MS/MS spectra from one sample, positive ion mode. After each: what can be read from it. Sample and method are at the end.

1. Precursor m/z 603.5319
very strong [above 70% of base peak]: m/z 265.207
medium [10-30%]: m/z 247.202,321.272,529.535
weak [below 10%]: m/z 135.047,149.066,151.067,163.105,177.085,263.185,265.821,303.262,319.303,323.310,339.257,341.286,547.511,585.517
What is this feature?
Ion formula C39H71O4+; adduct and structure open. A better scan would help confirm this. Some main peaks are unassigned, so the spectrum may be mixed. tR 45.8 min.

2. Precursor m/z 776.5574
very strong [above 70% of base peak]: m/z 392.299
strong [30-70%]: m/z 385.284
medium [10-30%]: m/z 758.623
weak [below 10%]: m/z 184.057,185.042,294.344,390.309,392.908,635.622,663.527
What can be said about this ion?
Tentative composition C45H79NO7P+. A better scan would help confirm this. tR 47.3 min.

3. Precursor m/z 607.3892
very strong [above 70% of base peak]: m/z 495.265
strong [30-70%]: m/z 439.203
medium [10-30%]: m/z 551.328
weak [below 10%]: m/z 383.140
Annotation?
C38H56O4P+; most likely C38H55O4P as [M+H]+. No structure assigned. Likely class: Organic phosphoric acids and derivatives. Estimated probability 0.88. tR 47.0 min.
Peaks:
  383.140 C22H24O4P+
  439.203 C26H32O4P+
  495.265 C30H40O4P+
  551.328 C34H48O4P+ loss of C4H8
Candidates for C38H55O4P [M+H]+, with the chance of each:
  0.16 CC(C)(C)c1ccc(OP(=O)(Oc2ccc(C(C)(C)C)cc2C(C)(C)C)Oc2ccc(C(C)(C)C)cc2C(C)(C)C)cc1 (in silico)
  0.04 (2-tert-butylphenyl) bis(2,4-ditert-butylphenyl) phosphate, CC(C)(C)c1ccc(OP(=O)(Oc2ccccc2C(C)(C)C)Oc2ccc(C(C)(C)C)cc2C(C)(C)C)c(C(C)(C)C)c1
  0.80 other

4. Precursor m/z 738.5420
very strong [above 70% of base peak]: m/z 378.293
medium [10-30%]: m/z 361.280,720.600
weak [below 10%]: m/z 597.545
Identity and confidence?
Tentative composition C42H77NO7P+. A better scan would help confirm this. Estimated probability 0.82. tR 45.7 min.

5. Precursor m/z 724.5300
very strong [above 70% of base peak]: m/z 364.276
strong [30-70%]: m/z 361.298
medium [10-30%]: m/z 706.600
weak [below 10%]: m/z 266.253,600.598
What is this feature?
Tentative composition C41H75NO7P+. A better scan would help confirm this. Estimated probability 0.78. tR 46.1 min.
Peaks:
  361.298 C23H39NO2+•

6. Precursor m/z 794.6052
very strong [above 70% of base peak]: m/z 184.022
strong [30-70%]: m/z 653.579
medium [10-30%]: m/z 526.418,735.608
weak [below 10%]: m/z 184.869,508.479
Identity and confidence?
Tentative composition C46H85NO7P+. tR 47.5 min.

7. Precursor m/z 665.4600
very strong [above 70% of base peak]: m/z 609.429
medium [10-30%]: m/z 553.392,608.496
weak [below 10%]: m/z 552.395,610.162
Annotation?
Tentative composition C42H64O4P+. The selected precursor is its M+2 isotope peak. tR 46.9 min.

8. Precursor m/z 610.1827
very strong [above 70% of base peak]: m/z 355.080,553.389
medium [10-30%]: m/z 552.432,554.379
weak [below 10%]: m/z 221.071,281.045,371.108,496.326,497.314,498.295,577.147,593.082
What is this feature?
Reads as siloxane background ion. A better scan would help confirm this. Estimated probability 0.93. tR 47.2 min.

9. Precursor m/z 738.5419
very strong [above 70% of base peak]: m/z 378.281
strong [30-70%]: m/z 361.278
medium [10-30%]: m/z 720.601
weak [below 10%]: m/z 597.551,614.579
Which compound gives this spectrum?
Tentative composition C42H77NO7P+. A better scan would help confirm this. tR 46.9 min.

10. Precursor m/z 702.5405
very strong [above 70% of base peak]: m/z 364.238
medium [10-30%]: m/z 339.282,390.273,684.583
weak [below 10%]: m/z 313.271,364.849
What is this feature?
Tentative composition C39H77NO7P+. Likely class: Glycerophospholipids. A better scan would help confirm this. Estimated probability 0.72. tR 47.7 min.

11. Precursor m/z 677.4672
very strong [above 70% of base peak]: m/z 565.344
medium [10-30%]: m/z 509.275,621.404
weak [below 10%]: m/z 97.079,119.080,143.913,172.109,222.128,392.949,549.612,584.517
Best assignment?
Losses from the precursor: C4H8 to 621.404. Tentative formulas, best first: C45H61N2O3+ (score 0.14, explains 53%). tR 46.1 min.

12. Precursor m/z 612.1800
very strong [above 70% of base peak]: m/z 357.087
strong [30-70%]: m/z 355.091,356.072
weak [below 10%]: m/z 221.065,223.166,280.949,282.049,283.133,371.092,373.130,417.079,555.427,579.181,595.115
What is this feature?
Reads as siloxane background ion. A better scan would help confirm this. Estimated probability 0.78. tR 47.5 min.

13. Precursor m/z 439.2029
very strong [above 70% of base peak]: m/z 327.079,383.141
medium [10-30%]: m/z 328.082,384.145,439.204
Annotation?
C26H32O4P+; most likely C26H31O4P as [M+H]+. No structure assigned. Estimated probability 0.78. tR 47.6 min.
Peaks:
  327.079 C18H16O4P+
  383.141 C22H24O4P+ loss of C4H8
  439.204 C26H32O4P+ (precursor)
Candidates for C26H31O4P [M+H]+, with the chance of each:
  0.30 bis(4-tert-butylphenyl) phenyl phosphate, CC(C)(C)c1ccc(OP(=O)(Oc2ccccc2)Oc2ccc(C(C)(C)C)cc2)cc1
  0.12 bis(2-tert-butylphenyl) phenyl phosphate, CC(C)(C)c1ccccc1OP(=O)(Oc1ccccc1)Oc1ccccc1C(C)(C)C
  0.03 (2,4-ditert-butylphenyl) diphenyl phosphate, CC(C)(C)c1ccc(OP(=O)(Oc2ccccc2)Oc2ccccc2)c(C(C)(C)C)c1
  0.55 other

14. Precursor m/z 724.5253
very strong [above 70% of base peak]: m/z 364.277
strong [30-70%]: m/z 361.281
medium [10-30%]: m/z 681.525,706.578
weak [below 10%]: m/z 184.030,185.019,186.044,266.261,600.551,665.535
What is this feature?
Tentative composition C41H75NO7P+. Likely class: Glycerophospholipids. A better scan would help confirm this. Estimated probability 0.86. tR 47.8 min.

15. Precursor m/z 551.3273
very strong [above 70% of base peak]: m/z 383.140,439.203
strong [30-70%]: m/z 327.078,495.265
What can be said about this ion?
Tentatively bis(2,4-ditert-butylphenyl) phenyl phosphate, CC(C)(C)c1ccc(OP(=O)(Oc2ccccc2)Oc2ccc(C(C)(C)C)cc2C(C)(C)C)c(C(C)(C)C)c1 or a related isomer (C34H47O4P, [M+H]+). Likely class: Organic phosphoric acids and derivatives. Estimated probability 0.52. tR 47.2 min.
Peaks:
  327.078 C18H16O4P+
  383.140 C22H24O4P+
  439.203 C26H32O4P+
  495.265 C30H40O4P+ loss of C4H8
Candidates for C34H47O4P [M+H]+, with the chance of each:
  0.34 bis(2,4-ditert-butylphenyl) phenyl phosphate, CC(C)(C)c1ccc(OP(=O)(Oc2ccccc2)Oc2ccc(C(C)(C)C)cc2C(C)(C)C)c(C(C)(C)C)c1
  0.66 other

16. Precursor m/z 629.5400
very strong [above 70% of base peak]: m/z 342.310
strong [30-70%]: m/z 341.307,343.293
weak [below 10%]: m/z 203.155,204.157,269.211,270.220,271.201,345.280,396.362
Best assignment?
Tentative composition C41H71O4+. The selected precursor is its M+2 isotope peak. tR 45.8 min.

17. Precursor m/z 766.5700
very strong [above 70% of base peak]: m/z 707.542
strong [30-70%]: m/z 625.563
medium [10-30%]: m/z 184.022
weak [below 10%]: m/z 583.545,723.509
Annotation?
Tentative composition C44H81NO7P+. A better scan would help confirm this. tR 47.0 min.

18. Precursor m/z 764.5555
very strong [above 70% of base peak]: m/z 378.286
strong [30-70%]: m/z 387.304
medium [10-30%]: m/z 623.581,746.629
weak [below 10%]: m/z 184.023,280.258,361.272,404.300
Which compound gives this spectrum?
Tentative composition C44H79NO7P+. A better scan would help confirm this. tR 46.4 min.

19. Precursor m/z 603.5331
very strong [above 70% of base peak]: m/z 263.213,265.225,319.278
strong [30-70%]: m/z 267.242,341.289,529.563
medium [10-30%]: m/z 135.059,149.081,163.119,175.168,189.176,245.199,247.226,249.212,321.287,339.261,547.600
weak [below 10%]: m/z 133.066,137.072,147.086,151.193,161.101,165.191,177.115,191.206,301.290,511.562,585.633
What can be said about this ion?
Tentative composition C39H71O4+. Some main peaks are unassigned, so the spectrum may be mixed. tR 46.8 min.

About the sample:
Organism: Homo sapiens
Instrument: LTQ Orbitrap Velos
Preparation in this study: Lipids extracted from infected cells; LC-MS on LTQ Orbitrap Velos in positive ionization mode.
Time: 12 h post-infection
Material: cells
Treatment: mock infection
Strain: 2B4
Dose: MOI 5
Method: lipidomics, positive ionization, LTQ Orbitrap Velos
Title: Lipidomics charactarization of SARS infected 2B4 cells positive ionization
